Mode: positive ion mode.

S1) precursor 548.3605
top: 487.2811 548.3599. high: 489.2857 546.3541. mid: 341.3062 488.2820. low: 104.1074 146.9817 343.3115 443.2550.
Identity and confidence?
Losses from the precursor: C3H9N to 489.2857. Tentatively the lipid LPC 18:0 (C26H54NO7P, [M+Na]+). What was isolated is the M+2 isotope of that ion. RT = 2.4 min

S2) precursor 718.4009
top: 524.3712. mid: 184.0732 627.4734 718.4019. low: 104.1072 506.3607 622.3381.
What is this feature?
Formula candidates: C35H60NO14+ (score 0.37, explains 83%). RT = 2.4 min

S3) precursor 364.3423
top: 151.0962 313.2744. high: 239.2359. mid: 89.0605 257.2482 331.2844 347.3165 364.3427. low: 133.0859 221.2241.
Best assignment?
Ion formula probably C20H46NO4+. The call may need more than this one scan. Much of the strong signal is not assigned to this ion. RT = 2.7 min

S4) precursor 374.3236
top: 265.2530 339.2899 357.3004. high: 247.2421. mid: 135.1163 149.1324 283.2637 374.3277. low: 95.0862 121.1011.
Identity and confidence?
By mass alone: 149.1324 C11H17+, 135.1163 C10H15+. RT = 2.9 min

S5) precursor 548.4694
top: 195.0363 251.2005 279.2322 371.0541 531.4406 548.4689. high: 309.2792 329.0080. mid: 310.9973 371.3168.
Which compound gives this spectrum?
Ion formula probably C34H62NO4+. RT = 3.5 min

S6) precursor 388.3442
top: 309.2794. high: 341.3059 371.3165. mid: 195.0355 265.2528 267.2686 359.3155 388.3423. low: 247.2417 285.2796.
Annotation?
Losses from the precursor: NH3 to 371.3165. [M+NH4]+ of C22H42O4; a weak lead is 2-(2-hydroxyethoxy)ethyl (Z)-octadec-9-enoate, CCCCCCCCC=CCCCCCCCC(=O)OCCOCCO or something close to it. RT = 3.5 min.
Ranked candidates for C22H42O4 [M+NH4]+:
2-(2-hydroxyethoxy)ethyl (Z)-octadec-9-enoate, CCCCCCCCC=CCCCCCCCC(=O)OCCOCCO 55%
none of these 45%

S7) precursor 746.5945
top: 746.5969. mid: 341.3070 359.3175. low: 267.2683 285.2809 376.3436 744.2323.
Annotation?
Formula candidates: C45H80NO7+ (score 0.82, explains 94%). The first would be C45H79NO7 as [M+H]+. RT = 3.7 min

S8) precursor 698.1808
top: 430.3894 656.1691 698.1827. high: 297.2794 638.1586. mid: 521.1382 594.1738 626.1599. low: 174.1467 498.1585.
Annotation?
Losses from the precursor: C2H2O to 656.1691, C2H4O2 to 638.1586. RT = 4.0 min

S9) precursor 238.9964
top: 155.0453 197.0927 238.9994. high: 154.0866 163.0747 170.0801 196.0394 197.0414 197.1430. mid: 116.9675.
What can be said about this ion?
Unknown. RT = 4.0 min

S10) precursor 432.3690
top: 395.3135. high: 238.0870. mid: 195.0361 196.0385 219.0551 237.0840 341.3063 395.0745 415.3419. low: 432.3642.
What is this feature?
Losses from the precursor: C3H9NO2 to 341.3063. Ion formula C24H50NO5+; adduct and structure open. This scan alone may not settle the call. Much of the strong signal is not assigned to this ion. RT = 4.2 min

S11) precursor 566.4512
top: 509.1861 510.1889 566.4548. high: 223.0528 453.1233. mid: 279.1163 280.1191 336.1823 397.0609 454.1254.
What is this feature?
Ion formula probably C30H65NO6P+. RT = 4.7 min

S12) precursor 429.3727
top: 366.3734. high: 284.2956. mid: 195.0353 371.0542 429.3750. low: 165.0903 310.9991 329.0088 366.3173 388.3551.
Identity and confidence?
Ion formula C29H49O2+; adduct and structure open. This scan alone may not settle the call. Much of the strong signal is not assigned to this ion. RT = 5.1 min

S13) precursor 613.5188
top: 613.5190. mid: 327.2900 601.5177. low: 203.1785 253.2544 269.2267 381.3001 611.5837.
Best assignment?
Ion C40H69O4+, likely [M+H-H2O]+ of C40H70O5; structure open. This scan alone may not settle the call. RT = 5.6 min

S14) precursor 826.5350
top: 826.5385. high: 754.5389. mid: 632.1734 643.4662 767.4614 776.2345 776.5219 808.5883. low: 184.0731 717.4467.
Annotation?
Losses from the precursor: C3H9N to 767.4614. Ion C46H78NNaO8P+, likely [M+Na]+ of C46H78NO8P; structure open. RT = 5.6 min

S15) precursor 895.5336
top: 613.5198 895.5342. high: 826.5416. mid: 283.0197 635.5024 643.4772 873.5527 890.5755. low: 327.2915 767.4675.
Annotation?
Ion C46H81NaO13P+, likely [M+Na]+ of C46H81O13P; structure open. RT = 5.6 min

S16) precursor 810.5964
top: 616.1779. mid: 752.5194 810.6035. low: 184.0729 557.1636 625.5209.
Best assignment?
Ion formula probably C46H85NO8P+. This scan alone may not settle the call. RT = 5.6 min

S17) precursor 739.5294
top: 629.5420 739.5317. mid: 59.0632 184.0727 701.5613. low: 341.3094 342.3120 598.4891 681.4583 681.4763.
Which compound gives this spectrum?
Ion formula probably C42H76O8P+. Another ion of the same compound would help confirm this. RT = 5.9 min

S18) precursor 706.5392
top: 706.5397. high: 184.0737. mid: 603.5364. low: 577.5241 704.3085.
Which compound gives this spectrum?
Ion C38H77NO8P+, likely [M+H]+ of C38H76NO8P; structure open. RT = 5.9 min

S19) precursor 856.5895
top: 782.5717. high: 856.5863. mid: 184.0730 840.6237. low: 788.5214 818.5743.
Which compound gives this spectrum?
Ion formula probably C50H83NO8P+. This scan alone may not settle the call. RT = 5.9 min

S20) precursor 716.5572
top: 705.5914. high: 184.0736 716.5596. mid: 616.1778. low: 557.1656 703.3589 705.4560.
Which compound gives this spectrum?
Ion formula probably C40H79NO7P+. Much of the strong signal is not assigned to this ion. RT = 6.0 min

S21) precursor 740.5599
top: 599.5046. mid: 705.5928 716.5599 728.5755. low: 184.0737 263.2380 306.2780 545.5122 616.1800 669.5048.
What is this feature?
Ion formula probably C42H79NO7P+. This scan alone may not settle the call. RT = 6.0 min

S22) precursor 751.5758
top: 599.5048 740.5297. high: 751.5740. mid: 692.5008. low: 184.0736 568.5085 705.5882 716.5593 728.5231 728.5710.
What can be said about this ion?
Ion formula C41H81N2NaO6P+; adduct and structure open. RT = 6.0 min

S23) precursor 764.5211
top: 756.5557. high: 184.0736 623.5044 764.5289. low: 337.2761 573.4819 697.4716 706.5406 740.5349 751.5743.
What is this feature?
Losses from the precursor: C2H8NO4P to 623.5044. Ion formula C43H75NO8P+; adduct and structure open. Much of the strong signal is not assigned to this ion. RT = 6.0 min

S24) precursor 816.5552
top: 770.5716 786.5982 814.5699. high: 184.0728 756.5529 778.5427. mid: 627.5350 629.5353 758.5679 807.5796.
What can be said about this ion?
Ion formula probably C47H79NO8P+. RT = 6.0 min

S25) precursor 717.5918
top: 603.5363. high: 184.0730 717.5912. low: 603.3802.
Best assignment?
Ion formula probably C40H82N2O6P+. RT = 6.1 min

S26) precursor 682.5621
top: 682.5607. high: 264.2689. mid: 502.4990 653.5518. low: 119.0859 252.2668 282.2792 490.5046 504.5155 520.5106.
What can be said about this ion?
Losses from the precursor: C6H10O5 to 520.5106, C6H12O6 to 502.4990. Likely the lipid HexCer 34:1;O2 (C40H77NO8, [M+H-H2O]+). RT = 6.1 min

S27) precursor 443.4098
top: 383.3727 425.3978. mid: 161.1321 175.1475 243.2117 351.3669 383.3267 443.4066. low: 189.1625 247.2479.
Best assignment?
Losses from the precursor: H2O to 425.3978. Tentatively the lipid MG 24:0 (C27H54O4, [M+H]+). RT = 6.3 min

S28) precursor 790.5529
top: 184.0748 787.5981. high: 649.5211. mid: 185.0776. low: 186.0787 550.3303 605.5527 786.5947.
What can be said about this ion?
Ion formula probably C40H82NNaO10P+. Another ion of the same compound would help confirm this. RT = 6.4 min

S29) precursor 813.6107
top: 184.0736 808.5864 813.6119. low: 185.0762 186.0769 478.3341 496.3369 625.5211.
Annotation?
Ion formula probably C45H86N2O8P+. RT = 6.5 min

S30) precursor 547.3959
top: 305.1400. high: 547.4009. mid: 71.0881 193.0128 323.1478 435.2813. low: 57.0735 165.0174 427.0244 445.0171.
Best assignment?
Ion C33H55O6+, likely [M+H]+ of C33H54O6; structure open. Class: Benzene and substituted derivatives. RT = 6.7 min.
Ranked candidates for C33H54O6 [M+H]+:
Tris(2-ethylhexyl)trimellitate, CCCCC(CC)COC(=O)c1ccc(C(=O)OCC(CC)CCCC)c(C(=O)OCC(CC)CCCC)c1 30%
tris(6-methylheptyl) benzene-1,2,4-tricarboxylate, CC(C)CCCCCOC(=O)c1ccc(C(=O)OCCCCCC(C)C)c(C(=O)OCCCCCC(C)C)c1 12%
trioctyl benzene-1,2,4-tricarboxylate, CCCCCCCCOC(=O)c1ccc(C(=O)OCCCCCCCC)c(C(=O)OCCCCCCCC)c1 11%
tris(2-ethylhexyl) benzene-1,2,3-tricarboxylate, CCCCC(CC)COC(=O)c1cccc(C(=O)OCC(CC)CCCC)c1C(=O)OCC(CC)CCCC 4%
tris(6-methylheptyl) benzene-1,2,3-tricarboxylate, CC(C)CCCCCOC(=O)c1cccc(C(=O)OCCCCCC(C)C)c1C(=O)OCCCCCC(C)C 4%
none of these 39%

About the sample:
Organism: Mus musculus
Study design: Agouti mouse dams were fed control, Mediterranean or western diets before and during pregnancy and lactation. Plasma lipidomics of offspring at about 10 months of age tests whether prenatal diet changes lipid composition and metabolic risk.
Run details: time: 10.4 months of age; method: QTOF positive mode; material: plasma; treatment: Mediterranean diet (maternal)
Title: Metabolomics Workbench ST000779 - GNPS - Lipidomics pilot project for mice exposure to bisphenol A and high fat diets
